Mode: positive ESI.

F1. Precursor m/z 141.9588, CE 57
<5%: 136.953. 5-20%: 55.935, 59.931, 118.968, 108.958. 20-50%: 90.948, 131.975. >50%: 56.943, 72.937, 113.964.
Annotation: Reads as inorganic or metal-containing ion. Confidence 0.80. Retention 64 s.

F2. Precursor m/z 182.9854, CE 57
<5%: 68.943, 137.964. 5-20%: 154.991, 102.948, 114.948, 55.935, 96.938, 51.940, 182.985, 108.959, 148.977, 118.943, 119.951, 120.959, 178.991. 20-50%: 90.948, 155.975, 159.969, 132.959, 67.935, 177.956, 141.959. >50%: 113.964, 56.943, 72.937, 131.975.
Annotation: Reads as inorganic or metal-containing ion. Confidence 0.80. Retention 65 s.

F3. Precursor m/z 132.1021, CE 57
<5%: 69.070 [C5H9+]. 5-20%: 90.903. >50%: 86.097 [C5H12N+].
Annotation: Likely formula C6H13NO2 ([M+H]+, ion C6H14NO2+). Confidence 0.86. Retention 65 s.
Candidates for C6H13NO2 [M+H]+, with the chance of each: Norleucine, CCCCC(N)C(=O)O, p=0.30; Leucine, CC(C)CC(N)C(=O)O, p=0.11; other, p=0.59

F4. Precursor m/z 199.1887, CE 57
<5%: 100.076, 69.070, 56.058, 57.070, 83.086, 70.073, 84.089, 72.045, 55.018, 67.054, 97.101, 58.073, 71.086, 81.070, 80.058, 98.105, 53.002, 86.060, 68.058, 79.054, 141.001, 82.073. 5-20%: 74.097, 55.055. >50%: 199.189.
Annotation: Likely Azacyclotridecan-2-one, O=C1CCCCCCCCCCCN1 (C12H23NO, [M+H]+). What was isolated is the M+1 isotope of that ion. Confidence 0.72. Retention 66 s.

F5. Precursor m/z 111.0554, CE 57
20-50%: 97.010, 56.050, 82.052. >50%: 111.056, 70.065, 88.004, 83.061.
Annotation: Ion formula C5H7N2O+; adduct and structure open. The spectrum may be mixed. Retention 67 s.

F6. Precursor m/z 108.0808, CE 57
5-20%: 93.057 [C6H7N+•], 83.998, 106.130. 20-50%: 80.049 [C5H6N+]. >50%: 108.081 [C7H10N+ precursor].
Annotation: Likely formula C7H9N ([M+H]+, ion C7H10N+). Confidence 0.84. Retention 69 s.
Candidates for C7H9N [M+H]+, with the chance of each: 3-ethylpyridine, CCc1cccnc1, p=0.41; 2-ethylpyridine, CCc1ccccn1, p=0.22; 4-ethylpyridine, CCc1ccncc1, p=0.03; other, p=0.34

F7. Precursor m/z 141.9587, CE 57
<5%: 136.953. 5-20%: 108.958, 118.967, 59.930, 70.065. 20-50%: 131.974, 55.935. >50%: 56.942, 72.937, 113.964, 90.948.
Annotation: Reads as inorganic or metal-containing ion. Confidence 0.80. Retention 70 s.

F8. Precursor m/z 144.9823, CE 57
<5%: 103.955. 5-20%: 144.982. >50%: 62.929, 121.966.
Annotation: Reads as inorganic or metal-containing ion. Confidence 0.80. Retention 70 s.

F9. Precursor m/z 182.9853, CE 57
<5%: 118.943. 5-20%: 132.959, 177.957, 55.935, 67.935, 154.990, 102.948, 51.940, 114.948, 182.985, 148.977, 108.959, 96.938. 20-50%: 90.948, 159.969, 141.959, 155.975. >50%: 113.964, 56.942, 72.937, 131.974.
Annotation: Reads as inorganic or metal-containing ion. Confidence 0.80. Retention 70 s.

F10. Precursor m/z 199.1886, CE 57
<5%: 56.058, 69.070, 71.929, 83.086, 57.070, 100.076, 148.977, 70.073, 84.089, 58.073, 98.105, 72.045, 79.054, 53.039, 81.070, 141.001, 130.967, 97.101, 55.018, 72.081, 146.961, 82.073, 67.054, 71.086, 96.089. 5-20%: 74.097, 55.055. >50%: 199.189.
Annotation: Likely Azacyclotridecan-2-one, O=C1CCCCCCCCCCCN1 (C12H23NO, [M+H]+). What was isolated is the M+1 isotope of that ion. Confidence 0.72. Retention 71 s.

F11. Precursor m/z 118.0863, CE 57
<5%: 55.018 [C3H3O+]. 5-20%: 77.039, 55.054 [C4H7+], 118.085 [C5H12NO2+ precursor], 81.034, 50.015. 20-50%: 105.045, 51.023 [C4H3+]. >50%: 95.049, 53.039 [C4H5+], 72.081 [C4H10N+].
Annotation: Ion formula C5H12NO2+; adduct and structure open. Confidence 1.00. The spectrum may be mixed. Retention 71 s.

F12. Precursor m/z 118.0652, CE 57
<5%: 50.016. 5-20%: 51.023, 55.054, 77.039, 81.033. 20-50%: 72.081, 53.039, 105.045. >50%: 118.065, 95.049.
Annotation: Ion formula C8H8N+; adduct and structure open. Retention 74 s.

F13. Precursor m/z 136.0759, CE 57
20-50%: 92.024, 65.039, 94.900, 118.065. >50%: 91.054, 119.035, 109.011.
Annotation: Ion formula C8H10NO+; adduct and structure open. The spectrum may be mixed. Retention 75 s.

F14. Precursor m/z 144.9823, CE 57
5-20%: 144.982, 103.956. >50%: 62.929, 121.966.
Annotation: Reads as inorganic or metal-containing ion. Confidence 0.80. Retention 75 s.

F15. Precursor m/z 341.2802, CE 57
5-20%: 222.158, 232.907, 296.157. 20-50%: 341.281 [C19H37N2O3+ precursor], 100.112 [C6H14N+], 55.055 [C4H7+], 295.893, 323.270 [C19H35N2O2+], 336.894, 218.869, 83.086 [C6H11+]. >50%: 216.195 [C12H26NO2+], 51.940, 198.185 [C12H24NO+].
Annotation: [M+H]+ of C19H36N2O3; a weak lead is CUDA (internal standard), O=C(O)CCCCCCCCCCCNC(=O)NC1CCCCC1 or something close to it. Class: Fatty Acyls. Confidence 0.60. The spectrum may be mixed. Retention 75 s.
Candidates for C19H36N2O3 [M+H]+, with the chance of each: CUDA (internal standard), O=C(O)CCCCCCCCCCCNC(=O)NC1CCCCC1, p=0.60; CCC=CCCNC(=O)NCCCCCCCCCCCC(=O)O (in silico), p=0.06; other, p=0.34

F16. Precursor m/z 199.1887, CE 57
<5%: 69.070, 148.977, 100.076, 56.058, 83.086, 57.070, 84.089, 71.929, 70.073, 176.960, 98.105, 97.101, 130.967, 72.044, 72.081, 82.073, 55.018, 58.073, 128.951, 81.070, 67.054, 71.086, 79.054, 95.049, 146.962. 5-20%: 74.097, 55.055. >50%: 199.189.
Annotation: [M+H]+ of C12H23NO; best candidate, uncertain: Azacyclotridecan-2-one, O=C1CCCCCCCCCCCN1. What was isolated is the M+1 isotope of that ion. Confidence 0.58. Retention 76 s.

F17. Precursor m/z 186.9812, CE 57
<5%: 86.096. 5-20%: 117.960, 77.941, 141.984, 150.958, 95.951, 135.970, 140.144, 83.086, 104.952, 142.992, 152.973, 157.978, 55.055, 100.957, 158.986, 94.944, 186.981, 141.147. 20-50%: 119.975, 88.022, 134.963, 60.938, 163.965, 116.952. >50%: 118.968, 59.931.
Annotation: Reads as inorganic or metal-containing ion. Confidence 0.80. Retention 76 s.

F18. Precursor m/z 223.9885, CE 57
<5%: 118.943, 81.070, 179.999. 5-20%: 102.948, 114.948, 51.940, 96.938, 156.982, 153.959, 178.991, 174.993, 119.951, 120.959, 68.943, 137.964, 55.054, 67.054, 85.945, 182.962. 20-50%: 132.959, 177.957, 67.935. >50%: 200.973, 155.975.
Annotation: Reads as inorganic or metal-containing ion. Confidence 0.80. Retention 77 s.

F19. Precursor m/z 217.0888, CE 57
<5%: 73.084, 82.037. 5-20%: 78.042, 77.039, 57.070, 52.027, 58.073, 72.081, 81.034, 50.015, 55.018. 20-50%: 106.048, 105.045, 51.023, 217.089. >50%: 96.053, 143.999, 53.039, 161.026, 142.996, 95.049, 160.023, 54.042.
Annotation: Likely magnesium adduct ion: MgC4H16N3O4Na+. Confidence 0.55. Retention 77 s.

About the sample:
Species named by the depositors: Eggerthella lenta
Acquired on: Thermo Q Exactive HF hybrid Orbitrap
Sample: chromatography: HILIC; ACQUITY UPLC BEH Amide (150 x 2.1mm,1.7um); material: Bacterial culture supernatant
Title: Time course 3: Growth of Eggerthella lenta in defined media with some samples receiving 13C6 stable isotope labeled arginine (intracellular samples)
